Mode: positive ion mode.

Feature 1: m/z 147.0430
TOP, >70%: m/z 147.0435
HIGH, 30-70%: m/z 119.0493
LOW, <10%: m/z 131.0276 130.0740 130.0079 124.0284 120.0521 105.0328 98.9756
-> Candidate ion formulas, none certain: C9H7O2+, score 0.74. Under C9H7O2+: fragment formulas: 119.0493 C8H7O+, 105.0328 C7H5O+. Losses from the precursor: CO to 119.0493, C2H2O to 105.0328. Eluted at 159 s.

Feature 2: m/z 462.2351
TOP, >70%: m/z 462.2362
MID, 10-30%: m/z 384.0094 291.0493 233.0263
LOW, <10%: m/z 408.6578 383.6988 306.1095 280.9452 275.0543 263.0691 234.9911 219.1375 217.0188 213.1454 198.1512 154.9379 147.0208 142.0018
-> Tentative composition C25H33N3NaO4+. This ion alone may not settle the call. Eluted at 159 s.

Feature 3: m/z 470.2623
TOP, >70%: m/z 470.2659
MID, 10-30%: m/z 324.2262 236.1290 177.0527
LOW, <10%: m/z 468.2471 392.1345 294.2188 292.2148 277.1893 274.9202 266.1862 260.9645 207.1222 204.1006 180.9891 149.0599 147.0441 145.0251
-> Tentative composition C26H36N3O5+. A better scan would help confirm this. (p = 0.88). Eluted at 162 s.
Annotated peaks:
470.2659 precursor
324.2262 C17H30N3O3+
294.2188 C16H28N3O2+
277.1893 C16H25N2O2+
266.1862 C14H24N3O2+
236.1290 C13H18NO3+
207.1222 C9H19O5+
204.1006 C12H14NO2+
149.0599 C9H9O2+
147.0441 C9H7O2+
145.0251 C4H5N2O4+

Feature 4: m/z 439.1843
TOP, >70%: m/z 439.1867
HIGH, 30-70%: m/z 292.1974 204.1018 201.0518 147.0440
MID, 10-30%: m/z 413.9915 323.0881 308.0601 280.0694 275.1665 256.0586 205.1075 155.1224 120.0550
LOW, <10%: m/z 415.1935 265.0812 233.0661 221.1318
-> Tentative composition C24H27N2O6+. A better scan would help confirm this. Eluted at 164 s.

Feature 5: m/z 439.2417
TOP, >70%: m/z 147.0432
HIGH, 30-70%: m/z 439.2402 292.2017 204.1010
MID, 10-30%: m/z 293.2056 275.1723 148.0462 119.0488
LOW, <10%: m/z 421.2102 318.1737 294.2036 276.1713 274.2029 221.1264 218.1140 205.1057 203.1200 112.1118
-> Likely Dicoumaroyl Spermidine, O=C(C=Cc1ccc(O)cc1)NCCCCNCCCNC(=O)C=Cc1ccc(O)cc1 or a close isomer (C25H31N3O4, [M+H]+). The selected precursor is its M+1 isotope peak. (p = 0.73). Eluted at 165 s.

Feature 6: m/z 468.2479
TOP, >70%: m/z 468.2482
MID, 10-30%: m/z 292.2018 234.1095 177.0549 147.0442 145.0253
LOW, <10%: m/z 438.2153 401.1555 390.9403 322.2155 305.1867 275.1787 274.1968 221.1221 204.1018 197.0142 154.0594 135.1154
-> Likely formula C26H33N3O5 ([M+H]+, ion C26H34N3O5+). (p = 0.83). Eluted at 169 s.
Annotated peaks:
468.2482 precursor
322.2155 C22H28NO+
305.1867 C17H25N2O3+
292.2018 C16H26N3O2+
275.1787 C21H23+
234.1095 C8H16N3O5+
204.1018 C12H14NO2+
177.0549 C10H9O3+
147.0442 C9H7O2+
145.0253 C4H5N2O4+
Possible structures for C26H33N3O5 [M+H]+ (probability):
COc1cc(C=CC(=O)NCCCNCCCCNC(=O)C=Cc2ccc(O)cc2)ccc1O: 0.22
COc1cc(C=CC(=O)N(CCCN)CCCCNC(=O)C=Cc2ccc(O)cc2)ccc1O: 0.07
COc1cc(C=CC(=O)NCCCCNCCCNC(=O)C=Cc2ccc(O)cc2)ccc1O: 0.06
COc1cc(C=CC(=O)NCCCCN(CCCN)C(=O)C=Cc2ccc(O)cc2)ccc1O: 0.04
something else: 0.61

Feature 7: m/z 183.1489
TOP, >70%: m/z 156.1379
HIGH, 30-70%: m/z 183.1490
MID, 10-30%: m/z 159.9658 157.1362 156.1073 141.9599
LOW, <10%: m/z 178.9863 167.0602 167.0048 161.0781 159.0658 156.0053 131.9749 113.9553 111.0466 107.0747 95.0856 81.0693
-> Likely formula C10H18N2O ([M+H]+, ion C10H19N2O+). A better scan would help confirm this. (p = 0.82). Eluted at 180 s.
Annotated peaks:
183.1490 precursor
156.1379 C9H18NO+
95.0856 C7H11+
81.0693 C6H9+

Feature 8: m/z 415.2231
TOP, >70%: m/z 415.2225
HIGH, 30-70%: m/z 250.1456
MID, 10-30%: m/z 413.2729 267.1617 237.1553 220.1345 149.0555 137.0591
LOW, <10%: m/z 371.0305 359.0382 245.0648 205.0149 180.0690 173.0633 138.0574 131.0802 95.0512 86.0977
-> Tentative composition C23H31N2O5+. A better scan would help confirm this. (p = 0.78). Eluted at 182 s.
Annotated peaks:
415.2225 precursor
250.1456 C14H20NO3+
220.1345 C13H18NO2+
149.0555 C4H9N2O4+
137.0591 C8H9O2+
86.0977 C5H12N+

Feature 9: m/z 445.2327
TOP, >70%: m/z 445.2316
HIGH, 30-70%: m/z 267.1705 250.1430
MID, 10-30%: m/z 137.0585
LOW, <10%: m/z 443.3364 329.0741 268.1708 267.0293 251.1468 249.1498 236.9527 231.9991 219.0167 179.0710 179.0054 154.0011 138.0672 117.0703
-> Tentatively JBIR-94, COc1cc(CCC(=O)NCCCCNC(=O)CCc2ccc(O)c(OC)c2)ccc1O (C24H32N2O6, [M+H]+). Class: Phenols. (p = 0.50). Eluted at 186 s.
Annotated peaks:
445.2316 precursor
267.1705 C14H23N2O3+
250.1430 C14H20NO3+
249.1498 C15H21O3+
179.0710 C10H11O3+
137.0585 C8H9O2+
117.0703 C9H9+
Possible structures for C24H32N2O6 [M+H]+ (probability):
JBIR-94, COc1cc(CCC(=O)NCCCCNC(=O)CCc2ccc(O)c(OC)c2)ccc1O: 0.50
something else: 0.50

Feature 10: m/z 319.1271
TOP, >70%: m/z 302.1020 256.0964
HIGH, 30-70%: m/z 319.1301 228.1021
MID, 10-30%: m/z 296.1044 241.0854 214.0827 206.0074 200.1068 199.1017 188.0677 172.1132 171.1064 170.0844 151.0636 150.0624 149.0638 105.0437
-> Tentative composition C16H19N2O5+. A better scan would help confirm this. (p = 0.64). Eluted at 190 s.
Annotated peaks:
319.1301 precursor
302.1020 C16H16NO5+
256.0964 C15H14NO3+
241.0854 C15H13O3+
228.1021 C14H14NO2+
200.1068 C13H14NO+
172.1132 C12H14N+
105.0437 C6H5N2+

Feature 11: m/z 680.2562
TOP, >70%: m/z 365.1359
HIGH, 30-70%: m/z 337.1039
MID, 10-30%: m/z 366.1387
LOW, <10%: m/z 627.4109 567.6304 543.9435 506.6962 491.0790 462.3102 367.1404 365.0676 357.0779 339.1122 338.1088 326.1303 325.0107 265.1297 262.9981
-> Candidate ion formulas, none certain: C32H42NO15+, score 0.22. Eluted at 192 s.

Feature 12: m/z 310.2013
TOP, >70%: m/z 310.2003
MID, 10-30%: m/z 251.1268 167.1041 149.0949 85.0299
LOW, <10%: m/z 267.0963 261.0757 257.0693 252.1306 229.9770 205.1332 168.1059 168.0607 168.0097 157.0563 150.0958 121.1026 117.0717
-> Tentative composition C17H28NO4+. A better scan would help confirm this. Eluted at 199 s.

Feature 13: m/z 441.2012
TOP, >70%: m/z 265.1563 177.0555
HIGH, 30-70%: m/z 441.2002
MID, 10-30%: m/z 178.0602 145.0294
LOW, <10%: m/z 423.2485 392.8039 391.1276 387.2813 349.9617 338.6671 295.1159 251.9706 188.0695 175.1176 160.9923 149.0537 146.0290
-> Likely Diferuloyl putrescine, COc1cc(C=CC(=O)NCCCCNC(=O)C=Cc2ccc(O)c(OC)c2)ccc1O or a close isomer (C24H28N2O6, [M+H]+). (p = 0.74). Eluted at 208 s.
Annotated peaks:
441.2002 precursor
295.1159 C15H19O6+
265.1563 C14H21N2O3+
188.0695 C11H10NO2+
177.0555 C10H9O3+
145.0294 C9H5O2+
Possible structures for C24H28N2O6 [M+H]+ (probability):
Diferuloyl putrescine, COc1cc(C=CC(=O)NCCCCNC(=O)C=Cc2ccc(O)c(OC)c2)ccc1O: 0.45
COc1ccc(C=CC(=O)NCCCCNC(=O)C=Cc2ccc(OC)c(O)c2)cc1O: 0.11
something else: 0.44

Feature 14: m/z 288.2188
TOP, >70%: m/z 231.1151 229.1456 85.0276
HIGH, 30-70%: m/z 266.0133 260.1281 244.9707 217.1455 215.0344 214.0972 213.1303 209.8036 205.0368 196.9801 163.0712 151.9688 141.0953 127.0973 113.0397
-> The ion is C15H30NO4+. A better scan would help confirm this. Eluted at 215 s.

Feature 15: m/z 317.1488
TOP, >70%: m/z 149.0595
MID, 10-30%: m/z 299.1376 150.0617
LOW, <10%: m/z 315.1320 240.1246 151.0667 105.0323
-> Likely formula C17H20N2O4 ([M+H]+, ion C17H21N2O4+). (p = 0.80). Eluted at 222 s.
Annotated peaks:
299.1376 C17H19N2O3+
149.0595 C9H9O2+
105.0323 C7H5O+

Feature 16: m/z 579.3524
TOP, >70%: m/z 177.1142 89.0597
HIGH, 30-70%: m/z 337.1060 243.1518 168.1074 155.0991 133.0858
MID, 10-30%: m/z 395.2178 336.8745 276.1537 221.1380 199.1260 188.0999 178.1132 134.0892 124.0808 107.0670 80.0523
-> Low-mass fragments fit 89.0597 C4H9O2+. Eluted at 227 s.

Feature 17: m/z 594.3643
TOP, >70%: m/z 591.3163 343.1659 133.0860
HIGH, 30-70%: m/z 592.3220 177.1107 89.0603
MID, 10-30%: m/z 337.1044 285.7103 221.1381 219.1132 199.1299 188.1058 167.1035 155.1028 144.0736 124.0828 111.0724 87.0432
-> Low-mass fragments fit 89.0603 C4H9O2+, 87.0432 C4H7O2+. Eluted at 228 s.

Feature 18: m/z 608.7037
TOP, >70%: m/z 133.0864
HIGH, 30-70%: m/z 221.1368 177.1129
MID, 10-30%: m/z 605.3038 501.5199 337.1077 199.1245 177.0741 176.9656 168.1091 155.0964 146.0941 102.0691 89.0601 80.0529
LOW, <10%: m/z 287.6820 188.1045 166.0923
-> Low-mass fragments fit 89.0601 C4H9O2+. Eluted at 230 s.

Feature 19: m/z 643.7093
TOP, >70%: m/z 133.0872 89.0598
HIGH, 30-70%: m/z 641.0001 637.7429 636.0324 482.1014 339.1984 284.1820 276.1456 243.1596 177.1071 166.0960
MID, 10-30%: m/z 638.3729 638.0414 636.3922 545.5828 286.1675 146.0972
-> Low-mass fragments fit 146.0972 C10H12N+, 89.0598 C4H9O2+. Eluted at 231 s.

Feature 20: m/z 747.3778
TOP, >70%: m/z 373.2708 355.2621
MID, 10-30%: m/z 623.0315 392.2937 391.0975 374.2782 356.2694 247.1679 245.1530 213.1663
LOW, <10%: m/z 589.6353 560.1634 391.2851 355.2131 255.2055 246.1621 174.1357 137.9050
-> Likely formula C36H58O16 ([M+H]+, ion C36H59O16+). Class: Steroids and steroid derivatives. (p = 0.78). Eluted at 232 s.
Annotated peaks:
391.2851 C24H39O4+
391.0975 C26H15O4+
355.2621 C24H35O2+
355.2131 C19H31O6+
247.1679 C16H23O2+
245.1530 C16H21O2+

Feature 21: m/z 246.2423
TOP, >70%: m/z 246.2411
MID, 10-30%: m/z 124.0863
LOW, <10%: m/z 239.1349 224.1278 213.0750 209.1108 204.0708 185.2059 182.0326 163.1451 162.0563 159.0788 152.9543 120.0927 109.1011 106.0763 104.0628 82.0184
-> Tentative composition C14H32NO2+. A better scan would help confirm this. Eluted at 235 s.

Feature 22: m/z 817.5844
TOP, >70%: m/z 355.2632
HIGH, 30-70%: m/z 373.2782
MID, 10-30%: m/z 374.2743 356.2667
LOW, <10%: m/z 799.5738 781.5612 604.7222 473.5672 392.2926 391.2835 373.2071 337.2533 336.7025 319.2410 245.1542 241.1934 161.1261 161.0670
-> The ion is C48H81O10+. Some main peaks are unassigned, so the spectrum may be mixed. Eluted at 236 s.

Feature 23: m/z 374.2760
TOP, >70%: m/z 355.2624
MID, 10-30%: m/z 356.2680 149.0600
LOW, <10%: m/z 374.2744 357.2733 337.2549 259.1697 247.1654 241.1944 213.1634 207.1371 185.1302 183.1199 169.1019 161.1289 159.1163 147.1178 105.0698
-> Low-mass fragments fit 169.1019 C13H13+, 147.1178 C11H15+. Eluted at 237 s.

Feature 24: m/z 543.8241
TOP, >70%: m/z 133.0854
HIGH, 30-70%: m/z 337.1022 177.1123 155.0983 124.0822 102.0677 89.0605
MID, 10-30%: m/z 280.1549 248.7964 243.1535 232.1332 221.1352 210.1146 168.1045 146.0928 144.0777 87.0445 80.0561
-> Low-mass fragments fit 89.0605 C4H9O2+, 87.0445 C4H7O2+. Eluted at 238 s.

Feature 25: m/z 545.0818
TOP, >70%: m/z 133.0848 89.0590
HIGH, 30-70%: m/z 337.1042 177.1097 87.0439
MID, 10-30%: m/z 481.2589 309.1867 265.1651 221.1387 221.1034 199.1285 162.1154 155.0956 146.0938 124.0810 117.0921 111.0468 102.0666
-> Low-mass fragments fit 117.0921 C6H13O2+, 89.0590 C4H9O2+, 87.0439 C4H7O2+. Eluted at 238 s.

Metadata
Species: Homo sapiens
MS platform: impact
Study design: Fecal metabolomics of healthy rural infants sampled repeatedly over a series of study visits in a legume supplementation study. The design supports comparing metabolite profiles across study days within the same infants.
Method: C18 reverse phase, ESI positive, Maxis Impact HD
Material: feces
Time: day 6
Extract: ethanol-water (9:1)
Clinical group: healthy
Study: Malawi Legume Study
